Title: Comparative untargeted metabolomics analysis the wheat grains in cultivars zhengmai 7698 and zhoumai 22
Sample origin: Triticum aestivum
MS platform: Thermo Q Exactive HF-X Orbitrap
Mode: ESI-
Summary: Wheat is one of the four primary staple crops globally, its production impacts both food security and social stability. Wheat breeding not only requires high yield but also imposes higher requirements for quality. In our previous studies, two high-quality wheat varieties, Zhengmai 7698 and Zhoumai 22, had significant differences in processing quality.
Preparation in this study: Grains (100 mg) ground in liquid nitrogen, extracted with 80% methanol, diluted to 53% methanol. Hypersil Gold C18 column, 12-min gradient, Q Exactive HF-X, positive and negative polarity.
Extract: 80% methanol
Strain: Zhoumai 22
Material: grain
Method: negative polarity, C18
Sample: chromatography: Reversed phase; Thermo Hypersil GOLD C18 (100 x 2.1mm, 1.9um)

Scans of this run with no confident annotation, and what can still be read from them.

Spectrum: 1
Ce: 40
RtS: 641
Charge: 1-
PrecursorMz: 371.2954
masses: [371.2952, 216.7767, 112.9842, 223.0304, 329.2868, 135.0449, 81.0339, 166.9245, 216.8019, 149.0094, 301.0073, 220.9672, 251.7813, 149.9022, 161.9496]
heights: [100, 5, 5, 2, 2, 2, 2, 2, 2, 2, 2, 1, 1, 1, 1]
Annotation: Composition C25H39O2-; not identified further. A better scan would help confirm this.

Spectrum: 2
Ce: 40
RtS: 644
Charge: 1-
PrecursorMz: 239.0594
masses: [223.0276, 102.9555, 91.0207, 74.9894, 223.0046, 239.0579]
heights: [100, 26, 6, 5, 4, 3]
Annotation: Candidate ion formulas, none certain: C8H15O6S- (score 0.08, explains 10%).

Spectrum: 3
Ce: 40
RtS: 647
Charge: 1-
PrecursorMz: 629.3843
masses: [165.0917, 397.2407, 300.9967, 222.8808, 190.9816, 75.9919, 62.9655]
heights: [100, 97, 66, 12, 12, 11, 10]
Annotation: Candidate ion formulas, none certain: C33H58O9P- (score 0.48, explains 76%).

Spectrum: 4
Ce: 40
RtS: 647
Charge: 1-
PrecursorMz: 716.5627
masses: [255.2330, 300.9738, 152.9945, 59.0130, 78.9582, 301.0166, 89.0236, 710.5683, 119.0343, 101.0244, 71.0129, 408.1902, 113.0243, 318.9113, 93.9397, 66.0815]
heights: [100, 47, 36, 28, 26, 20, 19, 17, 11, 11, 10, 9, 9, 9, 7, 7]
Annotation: Unknown. The spectrum may be mixed.

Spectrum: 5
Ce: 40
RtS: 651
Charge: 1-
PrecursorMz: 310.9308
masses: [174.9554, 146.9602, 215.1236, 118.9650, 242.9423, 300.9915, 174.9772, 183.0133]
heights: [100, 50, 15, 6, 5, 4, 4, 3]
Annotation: Reads as inorganic or metal-containing ion. Estimated probability 0.80.

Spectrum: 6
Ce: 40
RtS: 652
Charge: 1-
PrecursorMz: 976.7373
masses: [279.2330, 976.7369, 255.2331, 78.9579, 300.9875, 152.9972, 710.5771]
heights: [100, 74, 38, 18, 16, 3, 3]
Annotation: Ion formula probably C57H103NO9P-.

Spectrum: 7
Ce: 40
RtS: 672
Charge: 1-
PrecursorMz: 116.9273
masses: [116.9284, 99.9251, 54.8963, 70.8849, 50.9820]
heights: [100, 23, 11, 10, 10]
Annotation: Reads as inorganic or metal-containing ion. Estimated probability 0.65.

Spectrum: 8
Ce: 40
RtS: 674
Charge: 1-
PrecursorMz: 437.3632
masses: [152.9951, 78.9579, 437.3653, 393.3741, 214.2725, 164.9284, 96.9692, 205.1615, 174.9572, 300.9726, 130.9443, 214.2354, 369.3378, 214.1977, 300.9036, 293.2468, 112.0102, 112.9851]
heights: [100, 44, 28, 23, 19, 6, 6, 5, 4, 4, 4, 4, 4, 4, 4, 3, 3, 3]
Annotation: Ion formula probably C27H49O4-. A better scan would help confirm this. Much of the strong signal is not assigned to this ion. The spectrum may be mixed.

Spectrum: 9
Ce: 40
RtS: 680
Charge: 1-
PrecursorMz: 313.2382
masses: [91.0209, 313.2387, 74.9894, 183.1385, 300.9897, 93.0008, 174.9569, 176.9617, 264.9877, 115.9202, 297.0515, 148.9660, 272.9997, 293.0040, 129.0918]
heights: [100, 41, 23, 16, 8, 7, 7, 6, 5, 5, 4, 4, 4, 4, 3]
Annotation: Ion formula probably C18H33O4-. Much of the strong signal is not assigned to this ion. The spectrum may be mixed.

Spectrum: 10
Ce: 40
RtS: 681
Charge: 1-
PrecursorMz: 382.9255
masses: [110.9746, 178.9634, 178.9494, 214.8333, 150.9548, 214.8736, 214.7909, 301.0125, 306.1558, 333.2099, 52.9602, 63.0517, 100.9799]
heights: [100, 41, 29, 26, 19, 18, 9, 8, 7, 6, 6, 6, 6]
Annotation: Reads as inorganic or metal-containing ion. Estimated probability 0.80. The spectrum may be mixed.

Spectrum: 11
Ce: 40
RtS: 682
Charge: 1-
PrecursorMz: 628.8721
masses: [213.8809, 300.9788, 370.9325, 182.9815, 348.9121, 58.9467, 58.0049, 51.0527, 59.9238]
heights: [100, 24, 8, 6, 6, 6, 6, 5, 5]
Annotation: Reads as inorganic or metal-containing ion. Estimated probability 0.65.

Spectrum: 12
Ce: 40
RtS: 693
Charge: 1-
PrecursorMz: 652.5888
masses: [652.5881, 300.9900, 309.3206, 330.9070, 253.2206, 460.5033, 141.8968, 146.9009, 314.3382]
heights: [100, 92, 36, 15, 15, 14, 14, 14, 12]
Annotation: Ion formula probably C40H78NO5-. Much of the strong signal is not assigned to this ion.

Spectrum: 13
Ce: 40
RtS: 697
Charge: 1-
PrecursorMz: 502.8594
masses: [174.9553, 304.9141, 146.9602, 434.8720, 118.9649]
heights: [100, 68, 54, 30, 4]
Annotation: Reads as inorganic or metal-containing ion. Estimated probability 0.80.

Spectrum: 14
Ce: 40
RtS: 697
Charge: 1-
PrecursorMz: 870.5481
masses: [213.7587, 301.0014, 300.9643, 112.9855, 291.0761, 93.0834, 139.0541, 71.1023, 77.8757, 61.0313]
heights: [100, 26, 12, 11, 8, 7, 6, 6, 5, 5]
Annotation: Ion formula probably C44H82NNaO12P-. Another ion of the same compound would help confirm this. Much of the strong signal is not assigned to this ion.

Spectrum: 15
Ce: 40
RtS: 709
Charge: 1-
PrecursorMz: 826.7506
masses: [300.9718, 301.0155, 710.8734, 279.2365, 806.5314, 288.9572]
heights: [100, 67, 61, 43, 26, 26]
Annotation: Ion formula probably C50H100NO7-. Much of the strong signal is not assigned to this ion.

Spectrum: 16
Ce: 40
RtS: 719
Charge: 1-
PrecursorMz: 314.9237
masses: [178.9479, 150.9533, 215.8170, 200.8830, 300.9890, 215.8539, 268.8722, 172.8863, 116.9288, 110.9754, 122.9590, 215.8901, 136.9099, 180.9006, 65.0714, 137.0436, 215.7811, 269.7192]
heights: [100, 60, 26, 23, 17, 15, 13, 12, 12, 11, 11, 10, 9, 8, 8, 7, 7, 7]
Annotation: Reads as inorganic or metal-containing ion. Estimated probability 0.80.

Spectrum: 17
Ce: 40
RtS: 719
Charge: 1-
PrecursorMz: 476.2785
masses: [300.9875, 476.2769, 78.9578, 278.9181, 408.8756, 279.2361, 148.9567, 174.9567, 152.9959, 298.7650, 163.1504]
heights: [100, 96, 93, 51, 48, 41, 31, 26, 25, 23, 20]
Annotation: Ion formula probably C23H43NO7P-. Much of the strong signal is not assigned to this ion. The spectrum may be mixed.
